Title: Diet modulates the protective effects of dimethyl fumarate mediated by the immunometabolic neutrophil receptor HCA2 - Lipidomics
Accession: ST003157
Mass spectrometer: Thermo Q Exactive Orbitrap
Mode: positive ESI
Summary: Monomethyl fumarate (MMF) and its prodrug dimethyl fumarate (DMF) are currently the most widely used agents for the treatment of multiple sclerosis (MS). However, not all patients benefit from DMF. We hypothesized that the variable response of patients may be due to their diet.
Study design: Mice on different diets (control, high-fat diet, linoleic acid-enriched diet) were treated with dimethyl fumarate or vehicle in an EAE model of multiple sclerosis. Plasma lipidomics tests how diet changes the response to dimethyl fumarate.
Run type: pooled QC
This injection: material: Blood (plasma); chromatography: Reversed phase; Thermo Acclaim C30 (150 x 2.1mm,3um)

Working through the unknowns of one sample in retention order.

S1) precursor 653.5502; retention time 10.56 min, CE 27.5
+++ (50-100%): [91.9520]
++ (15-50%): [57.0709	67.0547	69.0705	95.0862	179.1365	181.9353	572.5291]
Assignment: Tentative composition C43H73O4+. A better scan would help confirm this. Some main peaks are unassigned, so the spectrum may be mixed.

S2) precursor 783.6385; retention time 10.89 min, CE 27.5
+++ (50-100%): [146.9822	184.0739 [C5H15NO4P+]]
++ (15-50%): [86.0967 [C5H12N+]	600.5063]
+ (0-15%): [87.1001	91.9514	95.0860	147.9855	185.0780	578.5254 [C33H73NO4P+]	599.5029	724.5013]
Assignment: Likely the lipid SM 40:3;O2 (C45H87N2O6P, [M+H]+). A better scan would help confirm this. (p = 0.89) The spectrum may be mixed.

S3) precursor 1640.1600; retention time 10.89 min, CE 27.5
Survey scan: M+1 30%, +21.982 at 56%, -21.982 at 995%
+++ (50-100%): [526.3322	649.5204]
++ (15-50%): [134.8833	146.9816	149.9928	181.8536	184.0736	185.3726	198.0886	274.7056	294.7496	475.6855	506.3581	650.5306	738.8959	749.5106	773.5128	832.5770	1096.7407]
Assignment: Tentative composition C94H165N2O16P2+. Another ion of the same compound would help confirm this. Some main peaks are unassigned, so the spectrum may be mixed.

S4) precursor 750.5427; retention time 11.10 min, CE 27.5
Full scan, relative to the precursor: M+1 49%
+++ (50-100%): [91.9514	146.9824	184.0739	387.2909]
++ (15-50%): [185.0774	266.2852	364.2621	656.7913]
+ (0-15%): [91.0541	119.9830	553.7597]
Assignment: Tentative composition C43H77NO7P+.

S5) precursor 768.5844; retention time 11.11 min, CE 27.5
+++ (50-100%): [184.0739 [C5H15NO4P+]]
+ (0-15%): [86.0968 [C5H12N+]	91.9488	152.9827	364.8766	439.3115	505.7194	632.4972	758.9218]
Assignment: A weak lead: PC O-36:4, C44H82NO7P, [M+H]+. (p = 0.53)

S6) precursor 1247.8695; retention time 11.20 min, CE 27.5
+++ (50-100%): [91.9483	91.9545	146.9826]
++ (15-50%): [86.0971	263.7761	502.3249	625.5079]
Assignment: Ion C63H115N12O13+, likely [M+NH4]+ of C63H111N11O13; structure open. Some main peaks are unassigned, so the spectrum may be mixed.

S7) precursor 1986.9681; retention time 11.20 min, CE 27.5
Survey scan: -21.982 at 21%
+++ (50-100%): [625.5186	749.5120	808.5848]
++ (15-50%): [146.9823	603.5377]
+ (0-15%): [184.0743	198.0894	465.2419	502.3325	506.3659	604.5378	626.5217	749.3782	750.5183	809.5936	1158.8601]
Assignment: Likely multiply charged ion. Another ion of the same compound would help confirm this. (p = 0.90)

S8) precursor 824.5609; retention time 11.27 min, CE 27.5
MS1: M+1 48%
+++ (50-100%): [184.0739]
++ (15-50%): [86.0968 [C5H12N+]	91.9528	162.9564 [C2H5KO4P+]]
+ (0-15%): [508.1960	671.5312	746.8266	765.4795 [C41H75KO8P+ (loss of C3H9N)]]
Assignment: A weak lead: PC 36:2, C44H84NO8P, [M+K]+. Another ion of the same compound would help confirm this. (p = 0.56)
